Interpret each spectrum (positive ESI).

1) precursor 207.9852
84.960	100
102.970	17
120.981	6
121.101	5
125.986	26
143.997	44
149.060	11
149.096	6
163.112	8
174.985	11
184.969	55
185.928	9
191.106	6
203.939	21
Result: Probably not a sample metabolite as such: calcium adduct ion, CaC6H6N3OS+. Confidence 0.61. Retention 10.8 min.

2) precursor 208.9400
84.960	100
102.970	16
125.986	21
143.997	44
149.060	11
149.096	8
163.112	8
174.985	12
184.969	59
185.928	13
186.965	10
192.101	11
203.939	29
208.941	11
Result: No annotation. Retention 10.8 min.

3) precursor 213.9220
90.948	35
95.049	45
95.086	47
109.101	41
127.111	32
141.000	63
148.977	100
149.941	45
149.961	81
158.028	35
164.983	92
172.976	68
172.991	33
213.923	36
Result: Not annotated. Retention 10.9 min.

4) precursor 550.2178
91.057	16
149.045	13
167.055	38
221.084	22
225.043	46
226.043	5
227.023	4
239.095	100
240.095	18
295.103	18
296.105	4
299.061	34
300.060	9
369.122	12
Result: Likely siloxane background ion. Confidence 0.95. Retention 10.9 min.

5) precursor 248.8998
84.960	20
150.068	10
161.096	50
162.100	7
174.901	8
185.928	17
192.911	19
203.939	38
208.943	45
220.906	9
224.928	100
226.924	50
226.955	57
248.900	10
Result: Likely inorganic or metal-containing ion. Confidence 0.80. Retention 10.9 min.

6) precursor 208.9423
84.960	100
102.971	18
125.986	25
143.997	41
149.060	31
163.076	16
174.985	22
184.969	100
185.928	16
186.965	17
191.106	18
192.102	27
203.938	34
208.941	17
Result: Unassigned. Retention 10.9 min.

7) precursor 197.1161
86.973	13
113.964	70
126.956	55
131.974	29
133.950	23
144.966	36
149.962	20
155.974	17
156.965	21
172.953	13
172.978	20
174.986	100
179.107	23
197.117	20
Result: C11H17O3+; most likely C11H16O3 as [M+H]+. No structure assigned. Some main peaks are unassigned, so the spectrum may be mixed. Retention 10.9 min.

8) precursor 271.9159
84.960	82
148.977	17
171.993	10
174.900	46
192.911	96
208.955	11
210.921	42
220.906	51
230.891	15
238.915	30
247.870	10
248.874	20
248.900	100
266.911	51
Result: Likely inorganic or metal-containing ion. Confidence 0.80. Retention 11.0 min.

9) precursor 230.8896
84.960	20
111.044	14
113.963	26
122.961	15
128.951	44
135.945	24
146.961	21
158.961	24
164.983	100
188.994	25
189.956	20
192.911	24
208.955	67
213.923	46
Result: Likely inorganic or metal-containing ion. Confidence 0.80. Retention 11.0 min.

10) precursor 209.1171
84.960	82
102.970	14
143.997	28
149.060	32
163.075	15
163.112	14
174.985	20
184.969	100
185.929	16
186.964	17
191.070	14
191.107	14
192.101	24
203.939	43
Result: C12H17O3+; most likely C12H16O3 as [M+H]+. No structure assigned. Some main peaks are unassigned, so the spectrum may be mixed. Retention 11.0 min.

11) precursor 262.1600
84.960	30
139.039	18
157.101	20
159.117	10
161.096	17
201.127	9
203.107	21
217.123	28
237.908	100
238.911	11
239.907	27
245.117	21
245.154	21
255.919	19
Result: Unknown. Retention 11.1 min.

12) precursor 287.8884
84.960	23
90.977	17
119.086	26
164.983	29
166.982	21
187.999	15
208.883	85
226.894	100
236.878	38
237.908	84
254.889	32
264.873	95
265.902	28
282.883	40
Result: Likely inorganic or metal-containing ion. Confidence 0.80. Retention 11.1 min.

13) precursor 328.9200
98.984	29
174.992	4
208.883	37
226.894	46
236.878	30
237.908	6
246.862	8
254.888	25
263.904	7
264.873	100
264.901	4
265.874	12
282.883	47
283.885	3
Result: Likely inorganic or metal-containing ion. Confidence 0.80. Retention 11.1 min.

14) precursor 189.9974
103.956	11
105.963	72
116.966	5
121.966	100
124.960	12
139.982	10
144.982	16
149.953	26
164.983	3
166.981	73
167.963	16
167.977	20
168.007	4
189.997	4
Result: Likely inorganic or metal-containing ion. Confidence 0.80. Retention 11.2 min.

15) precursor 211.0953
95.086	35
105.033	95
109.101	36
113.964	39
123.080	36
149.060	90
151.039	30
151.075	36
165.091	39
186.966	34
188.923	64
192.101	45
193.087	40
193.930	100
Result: Ion formula probably C11H15O4+. Confidence 0.60. Retention 11.2 min.
Peaks: 95.086 C7H11+; 105.033 C7H5O+; 109.101 C8H13+; 123.080 C8H11O+ (C3H4O3 lost); 149.060 C9H9O2+ (C2H6O2 lost); 151.039 C8H7O3+ (C3H8O lost); 151.075 C9H11O2+ (C2H4O2 lost); 165.091 C10H13O2+ (CH2O2 lost); 193.087 C11H13O3+ (H2O lost)

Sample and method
MS platform: Q Exactive
This injection: run type: blank
Data set: ONR RatStudy
MassIVE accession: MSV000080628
